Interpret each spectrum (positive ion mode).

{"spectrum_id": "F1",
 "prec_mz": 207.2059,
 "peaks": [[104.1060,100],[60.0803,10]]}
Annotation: Best ion formula, uncertain: C10H27N2O2+. Estimated probability 0.66.
Peaks:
  104.1060 C5H14NO+
  60.0803 C3H10N+

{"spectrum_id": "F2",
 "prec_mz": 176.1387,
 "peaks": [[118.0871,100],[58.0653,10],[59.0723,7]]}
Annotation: Best ion formula, uncertain: C7H18N3O2+. Estimated probability 0.84.
Peaks:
  118.0871 C5H12NO2+
  58.0653 C3H8N+

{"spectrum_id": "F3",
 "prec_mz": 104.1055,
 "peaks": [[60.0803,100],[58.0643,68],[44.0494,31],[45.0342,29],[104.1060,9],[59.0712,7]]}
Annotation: [M]+ of C5H14NO, probably Choline, C[N+](C)(C)CCO. Class: Organonitrogen compounds. Estimated probability 0.90.
Ranked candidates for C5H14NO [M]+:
  90% Choline, C[N+](C)(C)CCO
  10% something else
Peaks:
  104.1060 C5H14NO+ (precursor)
  60.0803 C3H10N+ protonated trimethylamine
  58.0643 C3H8N+ dimethyliminium
  45.0342 C2H5O+
  44.0494 C2H6N+

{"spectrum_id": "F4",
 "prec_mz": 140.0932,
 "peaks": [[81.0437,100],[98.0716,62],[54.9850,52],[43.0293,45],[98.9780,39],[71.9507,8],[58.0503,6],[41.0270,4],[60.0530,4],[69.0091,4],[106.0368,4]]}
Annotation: Ion C5H10N5+, likely [M+H]+ of C5H9N5; structure open. Estimated probability 0.73.
Peaks:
  98.0716 C4H8N3+
  81.0437 C4H5N2+

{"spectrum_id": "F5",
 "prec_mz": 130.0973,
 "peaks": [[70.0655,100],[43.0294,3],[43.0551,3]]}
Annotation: Ion C5H12N3O+, likely [M+H]+ of C5H11N3O; structure open. Estimated probability 0.87.
Ranked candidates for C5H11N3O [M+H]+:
  30% 4-guanidinobutanal, N=C(N)NCCCC=O
  15% 2-hydroxypyrrolidine-1-carboximidamide, N=C(N)N1CCCC1O
  55% something else
Peaks:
  70.0655 C4H8N+

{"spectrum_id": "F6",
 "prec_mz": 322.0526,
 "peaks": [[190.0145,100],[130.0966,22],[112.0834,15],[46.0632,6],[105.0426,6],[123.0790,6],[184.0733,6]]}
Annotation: Best ion formula, uncertain: C10H13KN5O5+. Another ion of the same compound would help confirm this. Estimated probability 0.51.
Peaks:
  46.0632 C2H8N+

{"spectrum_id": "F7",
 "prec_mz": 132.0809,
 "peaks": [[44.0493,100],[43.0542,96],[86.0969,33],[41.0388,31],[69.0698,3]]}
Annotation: Best ion formula, uncertain: C9H10N+. Estimated probability 0.82.
Peaks:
  44.0493 C2H6N+
  43.0542 C3H7+
  41.0388 C3H5+

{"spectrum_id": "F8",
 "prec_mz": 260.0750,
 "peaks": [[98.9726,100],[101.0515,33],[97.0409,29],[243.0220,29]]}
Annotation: Best ion formula, uncertain: C9H11N5NaO3+. Another ion of the same compound would help confirm this. Some main peaks are unassigned, so the spectrum may be mixed.

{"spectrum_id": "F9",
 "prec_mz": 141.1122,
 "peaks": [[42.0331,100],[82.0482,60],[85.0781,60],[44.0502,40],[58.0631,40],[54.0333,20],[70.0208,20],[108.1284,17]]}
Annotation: The ion is C6H13N4+. Some main peaks are unassigned, so the spectrum may be mixed.

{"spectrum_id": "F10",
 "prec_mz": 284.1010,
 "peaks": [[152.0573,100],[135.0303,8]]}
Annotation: Tentatively Guanosine, Nc1nc2c(ncn2C2OC(CO)C(O)C2O)c(=O)[nH]1 or a related isomer (C10H13N5O5, [M+H]+). Class: Purine nucleosides. Estimated probability 0.62.
Ranked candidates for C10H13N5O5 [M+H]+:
  13% Guanosine, Nc1nc2c(ncn2C2OC(CO)C(O)C2O)c(=O)[nH]1
  5% Crotonoside, Nc1nc(O)nc2c1ncn2C1OC(CO)C(O)C1O
  82% something else
Peaks:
  152.0573 C5H6N5O+

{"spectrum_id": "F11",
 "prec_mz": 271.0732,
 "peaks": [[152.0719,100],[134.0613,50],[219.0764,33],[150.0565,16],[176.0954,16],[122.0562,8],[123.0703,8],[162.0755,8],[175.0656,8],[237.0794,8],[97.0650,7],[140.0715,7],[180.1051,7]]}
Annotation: [M+H]+ of C11H14N2O4S; best candidate, uncertain: Cc1ncc(CO)c(C2NC(C(=O)O)CS2)c1O. Estimated probability 0.52.
Ranked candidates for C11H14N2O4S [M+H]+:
  52% Cc1ncc(CO)c(C2NC(C(=O)O)CS2)c1O
  7% Cc1ncc(CO)c(C=NC(CS)C(=O)O)c1O (in silico)
  41% something else
Peaks:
  219.0764 C11H11N2O3+
  162.0755 C6H12NO4+
  140.0715 C7H10NO2+
  134.0613 C8H8NO+
  97.0650 C6H9O+

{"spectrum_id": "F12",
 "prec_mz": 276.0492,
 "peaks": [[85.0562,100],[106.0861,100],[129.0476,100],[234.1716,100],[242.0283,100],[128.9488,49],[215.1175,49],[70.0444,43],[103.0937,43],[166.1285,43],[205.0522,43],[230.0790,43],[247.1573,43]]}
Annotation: Best ion formula, uncertain: C9H11KN5O3+. Another ion of the same compound would help confirm this. Some main peaks are unassigned, so the spectrum may be mixed.

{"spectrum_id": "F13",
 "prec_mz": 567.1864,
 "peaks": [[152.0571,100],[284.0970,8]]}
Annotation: Best ion formula, uncertain: C20H27N10O10+. Another ion of the same compound would help confirm this. Estimated probability 0.79.
Peaks:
  152.0571 C5H6N5O+

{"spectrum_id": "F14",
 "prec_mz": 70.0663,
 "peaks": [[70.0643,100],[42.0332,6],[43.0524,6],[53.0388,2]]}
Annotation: Ion C4H8N+, likely [M+H]+ of C4H7N; structure open. Estimated probability 0.83.
Peaks:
  70.0643 C4H8N+ (precursor)
  53.0388 C4H5+
  43.0524 C3H7+
  42.0332 C2H4N+

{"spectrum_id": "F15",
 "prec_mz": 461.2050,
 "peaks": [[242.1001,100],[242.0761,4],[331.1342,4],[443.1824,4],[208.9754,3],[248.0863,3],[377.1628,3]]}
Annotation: [2M+Na]+ of C9H17NO5, probably pantothenic acid, CC(C)(CO)C(O)C(=O)NCCC(=O)O. Another ion of the same compound would help confirm this. Estimated probability 0.77.

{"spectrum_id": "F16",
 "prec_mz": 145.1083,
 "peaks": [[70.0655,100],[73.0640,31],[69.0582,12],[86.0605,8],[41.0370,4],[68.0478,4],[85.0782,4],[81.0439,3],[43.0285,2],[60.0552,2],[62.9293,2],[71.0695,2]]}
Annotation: Best ion formula, uncertain: C5H13N4O+. Estimated probability 0.55.
Peaks:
  86.0605 C4H8NO+
  70.0655 C4H8N+
  68.0478 C4H6N+
  41.0370 C3H5+

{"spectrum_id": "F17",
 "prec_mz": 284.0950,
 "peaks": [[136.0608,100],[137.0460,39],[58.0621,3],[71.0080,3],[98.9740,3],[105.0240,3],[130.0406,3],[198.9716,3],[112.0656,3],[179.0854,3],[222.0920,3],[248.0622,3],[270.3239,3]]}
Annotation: Tentatively Guanosine, Nc1nc2c(ncn2C2OC(CO)C(O)C2O)c(=O)[nH]1 or a related isomer (C10H13N5O5, [M+H]+). This scan alone may not settle the call. Estimated probability 0.50.
Ranked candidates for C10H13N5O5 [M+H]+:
  10% Guanosine, Nc1nc2c(ncn2C2OC(CO)C(O)C2O)c(=O)[nH]1
  4% Crotonoside, Nc1nc(O)nc2c1ncn2C1OC(CO)C(O)C1O
  86% something else

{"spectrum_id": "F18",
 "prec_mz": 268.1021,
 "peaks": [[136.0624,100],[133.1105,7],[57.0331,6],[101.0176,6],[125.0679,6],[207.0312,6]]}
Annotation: Tentatively Adenosine, Nc1ncnc2c1ncn2C1OC(CO)C(O)C1O or a related isomer (C10H13N5O4, [M+H]+). Class: Purine nucleosides. Estimated probability 0.53.
Ranked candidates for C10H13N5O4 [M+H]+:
  49% Adenosine, Nc1ncnc2c1ncn2C1OC(CO)C(O)C1O
  3% 2-(6-aminopurin-9-yl)-5-methoxyoxolane-3,4-diol, COC1OC(n2cnc3c(N)ncnc32)C(O)C1O
  48% something else
Peaks:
  136.0624 C5H6N5+
  57.0331 C3H5O+

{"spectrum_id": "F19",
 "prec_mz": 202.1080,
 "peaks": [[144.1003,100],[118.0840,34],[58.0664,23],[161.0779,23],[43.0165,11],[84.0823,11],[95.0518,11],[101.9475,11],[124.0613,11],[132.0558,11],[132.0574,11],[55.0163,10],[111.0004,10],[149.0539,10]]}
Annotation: Best ion formula, uncertain: C9H16NO4+. Estimated probability 0.63.
Peaks:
  144.1003 C7H14NO2+
  124.0613 C3H10NO4+
  84.0823 C5H10N+
  58.0664 C3H8N+
  55.0163 C3H3O+
  43.0165 C2H3O+

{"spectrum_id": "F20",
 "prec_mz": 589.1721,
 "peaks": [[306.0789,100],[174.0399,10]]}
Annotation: Best ion formula, uncertain: C20H26N10NaO10+. Estimated probability 0.81.

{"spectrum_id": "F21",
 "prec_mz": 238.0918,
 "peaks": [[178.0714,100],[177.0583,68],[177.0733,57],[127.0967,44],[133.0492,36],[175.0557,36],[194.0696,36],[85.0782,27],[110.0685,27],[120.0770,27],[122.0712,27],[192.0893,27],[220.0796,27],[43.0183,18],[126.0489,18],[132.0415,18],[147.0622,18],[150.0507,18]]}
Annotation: Tentatively Biopterin, CC(O)C(O)c1cnc2[nH]c(=N)nc(O)c2n1 or a related isomer (C9H11N5O3, [M+H]+).

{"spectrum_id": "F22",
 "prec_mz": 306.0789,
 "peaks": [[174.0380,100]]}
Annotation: Tentatively Guanosine, Nc1nc2c(ncn2C2OC(CO)C(O)C2O)c(=O)[nH]1 or a related isomer (C10H13N5O5, [M+Na]+). Class: Purine nucleosides. Another ion of the same compound would help confirm this. Estimated probability 0.58.
Peaks:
  174.0380 C5H5N5NaO+

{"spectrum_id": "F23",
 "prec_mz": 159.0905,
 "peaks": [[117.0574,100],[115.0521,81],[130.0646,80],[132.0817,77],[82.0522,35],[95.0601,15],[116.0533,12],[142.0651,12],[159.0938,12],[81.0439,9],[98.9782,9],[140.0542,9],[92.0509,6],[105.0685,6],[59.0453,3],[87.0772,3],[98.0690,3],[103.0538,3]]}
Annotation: Ion C10H11N2+, likely [M+H]+ of C10H10N2; structure open. Estimated probability 0.73.
Ranked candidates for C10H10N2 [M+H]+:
  13% 1,2,3,4-tetrahydropyrrolo[2,3-b]indole, c1ccc2c3c([nH]c2c1)NCC3
  87% something else
Peaks:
  142.0651 C10H8N+
  132.0817 C9H10N+
  130.0646 C9H8N+
  105.0685 C8H9+
  95.0601 C5H7N2+
  92.0509 C6H6N+
  81.0439 C4H5N2+

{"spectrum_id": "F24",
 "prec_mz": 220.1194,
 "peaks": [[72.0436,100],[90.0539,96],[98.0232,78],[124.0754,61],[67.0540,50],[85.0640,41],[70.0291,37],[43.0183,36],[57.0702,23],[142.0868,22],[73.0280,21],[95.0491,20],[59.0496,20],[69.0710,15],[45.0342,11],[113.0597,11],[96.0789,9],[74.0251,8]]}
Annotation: [M+H]+ of C9H17NO5, probably pantothenic acid, CC(C)(CO)C(O)C(=O)NCCC(=O)O. Estimated probability 0.87.
Ranked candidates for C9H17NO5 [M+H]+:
  87% pantothenic acid, CC(C)(CO)C(O)C(=O)NCCC(=O)O
  13% something else
Peaks:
  142.0868 C7H12NO2+
  124.0754 C7H10NO+
  113.0597 C6H9O2+
  98.0232 C4H4NO2+
  96.0789 C6H10N+
  95.0491 C6H7O+
  90.0539 C3H8NO2+
  85.0640 C5H9O+
  74.0251 C2H4NO2+
  73.0280 C3H5O2+
  72.0436 C3H6NO+
  70.0291 C3H4NO+
  69.0710 C5H9+
  67.0540 C5H7+
  59.0496 C3H7O+
  57.0702 C4H9+
  45.0342 C2H5O+
  43.0183 C2H3O+

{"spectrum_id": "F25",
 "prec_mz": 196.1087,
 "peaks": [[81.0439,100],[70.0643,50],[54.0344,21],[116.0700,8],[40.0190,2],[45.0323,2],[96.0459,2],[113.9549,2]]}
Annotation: [M+H]+ of C9H13N3O2, probably 1-(1H-imidazol-5-ylmethyl)pyrrolidine-2-carboxylic acid, O=C(O)C1CCCN1Cc1cnc[nH]1. Class: Carboxylic acids and derivatives. Estimated probability 0.74.
Ranked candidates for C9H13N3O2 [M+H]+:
  74% 1-(1H-imidazol-5-ylmethyl)pyrrolidine-2-carboxylic acid, O=C(O)C1CCCN1Cc1cnc[nH]1
  26% something else
Peaks:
  116.0700 C5H10NO2+
  81.0439 C4H5N2+
  70.0643 C4H8N+ pyrrolinium (proline/pyrrolidine immonium)
  54.0344 C3H4N+
